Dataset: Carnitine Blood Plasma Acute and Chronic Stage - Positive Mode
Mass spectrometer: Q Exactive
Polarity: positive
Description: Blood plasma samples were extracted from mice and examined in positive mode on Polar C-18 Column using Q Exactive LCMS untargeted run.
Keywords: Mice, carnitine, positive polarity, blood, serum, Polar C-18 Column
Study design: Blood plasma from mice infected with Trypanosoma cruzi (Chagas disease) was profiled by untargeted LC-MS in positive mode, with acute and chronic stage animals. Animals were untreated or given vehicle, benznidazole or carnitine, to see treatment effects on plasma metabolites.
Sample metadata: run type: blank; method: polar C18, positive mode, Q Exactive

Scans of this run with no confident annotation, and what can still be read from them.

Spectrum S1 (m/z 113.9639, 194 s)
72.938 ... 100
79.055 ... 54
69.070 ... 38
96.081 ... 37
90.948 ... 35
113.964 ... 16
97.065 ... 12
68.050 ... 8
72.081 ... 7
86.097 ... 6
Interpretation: Probably not a sample metabolite as such: iron adduct ion, FeC2H4NO+. Estimated probability 0.97.

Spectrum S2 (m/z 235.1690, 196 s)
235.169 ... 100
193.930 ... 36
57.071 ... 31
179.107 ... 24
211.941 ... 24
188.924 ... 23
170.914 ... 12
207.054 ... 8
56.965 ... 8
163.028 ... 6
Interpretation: Ion C15H23O2+, likely [M+H]+ of C15H22O2; structure open.

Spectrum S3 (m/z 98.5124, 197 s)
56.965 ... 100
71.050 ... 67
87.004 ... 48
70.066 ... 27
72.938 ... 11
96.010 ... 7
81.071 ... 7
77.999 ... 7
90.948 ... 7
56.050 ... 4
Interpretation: Not annotated.

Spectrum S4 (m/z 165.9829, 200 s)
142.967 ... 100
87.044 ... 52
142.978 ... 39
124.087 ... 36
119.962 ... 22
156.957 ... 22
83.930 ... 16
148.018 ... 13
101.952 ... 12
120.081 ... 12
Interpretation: No confident match or formula.

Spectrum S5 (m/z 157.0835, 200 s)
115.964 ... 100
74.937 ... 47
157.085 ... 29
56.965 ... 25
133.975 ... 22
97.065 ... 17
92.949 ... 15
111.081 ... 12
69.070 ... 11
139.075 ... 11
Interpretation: The ion is C6H14NaO3+. This ion alone may not settle the call. Some main peaks are unassigned, so the spectrum may be mixed.

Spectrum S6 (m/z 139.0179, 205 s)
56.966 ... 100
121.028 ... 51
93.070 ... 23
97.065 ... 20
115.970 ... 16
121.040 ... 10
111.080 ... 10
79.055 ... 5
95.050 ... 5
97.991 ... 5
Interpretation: Probably not a sample metabolite as such: calcium adduct ion, CaC4H7N2O+. A better scan would help confirm this. Estimated probability 0.90.

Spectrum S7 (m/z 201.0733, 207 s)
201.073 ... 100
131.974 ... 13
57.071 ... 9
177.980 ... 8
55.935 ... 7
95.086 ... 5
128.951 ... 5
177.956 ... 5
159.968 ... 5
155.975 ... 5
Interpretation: Reads as inorganic or metal-containing ion. Estimated probability 0.80.

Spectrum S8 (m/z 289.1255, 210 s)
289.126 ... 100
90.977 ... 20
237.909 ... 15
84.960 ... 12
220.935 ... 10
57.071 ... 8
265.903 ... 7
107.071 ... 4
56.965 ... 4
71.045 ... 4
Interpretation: Best ion formula, uncertain: C11H22NaO7+. This ion alone may not settle the call.

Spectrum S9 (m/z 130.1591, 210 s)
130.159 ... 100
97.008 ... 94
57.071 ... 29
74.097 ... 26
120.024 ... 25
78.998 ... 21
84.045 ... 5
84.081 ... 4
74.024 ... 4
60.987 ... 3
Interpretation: Best ion formula, uncertain: C8H20N+.

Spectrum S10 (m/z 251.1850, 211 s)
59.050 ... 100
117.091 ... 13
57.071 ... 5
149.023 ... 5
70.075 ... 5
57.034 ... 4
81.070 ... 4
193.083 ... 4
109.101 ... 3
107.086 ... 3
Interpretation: Tentatively Tetrapropylene glycol, CC(O)COC(C)COC(C)COC(C)CO (C12H26O5, [M+H]+). Likely class: Organooxygen compounds. Estimated probability 0.51.
Assigned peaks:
- 57.034: C3H5O+ (C9H22O4 lost)
- 57.071: C4H9+ (C8H18O5 lost)
- 59.050: C3H7O+ (C9H20O4 lost)
- 81.070: C6H9+ (C6H18O5 lost)
- 117.091: C6H13O2+ (C6H14O3 lost)
Candidates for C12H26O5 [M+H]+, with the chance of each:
- Tetrapropylene glycol, CC(O)COC(C)COC(C)COC(C)CO: 51%
- CC(O)COCC(C)OC(C)COCC(C)O: 7%
- 1-[2-[2-(2-hydroxypropoxy)propoxy]propoxy]propan-2-ol, CC(O)COCC(C)OCC(C)OCC(C)O: 6%
- 3-[3-[3-(3-hydroxypropoxy)propoxy]propoxy]propan-1-ol, OCCCOCCCOCCCOCCCO: 4%
- not listed: 32%

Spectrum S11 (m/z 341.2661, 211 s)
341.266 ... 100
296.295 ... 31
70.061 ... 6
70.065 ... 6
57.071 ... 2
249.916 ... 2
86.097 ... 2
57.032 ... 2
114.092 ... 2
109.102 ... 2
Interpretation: By mass alone: 114.092 C6H12NO+, 109.102 C8H13+, 86.097 C5H12N+, 70.065 C4H8N+, 57.071 C4H9+. Possible markers: 70.065 (proline immonium).

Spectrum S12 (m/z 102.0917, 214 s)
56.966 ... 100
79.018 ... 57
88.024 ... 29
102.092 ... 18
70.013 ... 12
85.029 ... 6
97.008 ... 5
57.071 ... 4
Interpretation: Best ion formula, uncertain: C5H12NO+. The call may need more than this one scan. Some main peaks are unassigned, so the spectrum may be mixed.

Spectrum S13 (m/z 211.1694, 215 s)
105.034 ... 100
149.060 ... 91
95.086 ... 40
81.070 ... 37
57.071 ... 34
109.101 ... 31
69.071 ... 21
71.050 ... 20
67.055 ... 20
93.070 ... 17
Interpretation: Ion C13H23O2+, likely [M+H]+ of C13H22O2; structure open. Estimated probability 0.81.
Assigned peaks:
- 57.071: C4H9+ (C9H14O2 lost)
- 67.055: C5H7+ (C8H16O2 lost)
- 69.071: C5H9+ (C8H14O2 lost)
- 71.050: C4H7O+ (C9H16O lost)
- 81.070: C6H9+ (C7H14O2 lost)
- 93.070: C7H9+ (C6H14O2 lost)
- 95.086: C7H11+ (C6H12O2 lost)
- 109.101: C8H13+ (C5H10O2 lost)

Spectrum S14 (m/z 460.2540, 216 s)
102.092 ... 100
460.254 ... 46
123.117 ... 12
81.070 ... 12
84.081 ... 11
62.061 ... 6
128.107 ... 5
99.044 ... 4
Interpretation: Formula candidates: C22H38NO9+ (score 0.87, explains 100%). Under C22H38NO9+: main product ions: 123.117 C9H15+, 81.070 C6H9+.

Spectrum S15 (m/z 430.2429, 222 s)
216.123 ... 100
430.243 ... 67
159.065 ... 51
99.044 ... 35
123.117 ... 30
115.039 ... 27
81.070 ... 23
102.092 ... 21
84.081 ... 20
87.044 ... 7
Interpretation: [M+H]+ of C21H35NO8, probably COC(=O)CCC(=O)OCCN1C(C)(C)CC(OC(=O)CCC(=O)OC)CC1(C)C. Likely class: Carboxylic acids and derivatives. Estimated probability 0.76.
Assigned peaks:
- 81.070: C6H9+
- 84.081: C5H10N+ tetrahydropyridinium (piperidine type)
- 87.044: C4H7O2+ from *CCC(=O)OC
- 99.044: C5H7O2+
- 102.092: C5H12NO+
- 115.039: C5H7O3+ from *C(=O)CCC(=O)OC
- 123.117: C9H15+
- 159.065: C7H11O4+ from *CCOC(=O)CCC(=O)OC
- 216.123: C10H18NO4+
- 430.243: C21H36NO8+ (precursor)
Candidates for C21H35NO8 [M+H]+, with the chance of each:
- COC(=O)CCC(=O)OCCN1C(C)(C)CC(OC(=O)CCC(=O)OC)CC1(C)C: 76%
- not listed: 24%
